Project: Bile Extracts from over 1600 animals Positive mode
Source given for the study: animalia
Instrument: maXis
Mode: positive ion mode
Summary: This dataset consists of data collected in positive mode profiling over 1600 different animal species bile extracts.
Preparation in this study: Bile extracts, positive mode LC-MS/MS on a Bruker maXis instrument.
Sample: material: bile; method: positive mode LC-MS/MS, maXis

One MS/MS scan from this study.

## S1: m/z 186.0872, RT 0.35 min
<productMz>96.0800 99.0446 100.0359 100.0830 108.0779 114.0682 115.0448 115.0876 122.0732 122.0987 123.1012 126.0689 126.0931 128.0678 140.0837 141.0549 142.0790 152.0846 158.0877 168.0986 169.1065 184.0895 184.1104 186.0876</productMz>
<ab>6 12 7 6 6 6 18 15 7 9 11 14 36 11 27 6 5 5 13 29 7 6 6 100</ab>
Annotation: Tentative composition C7H12N3O3+. Another ion of the same compound would help confirm this.
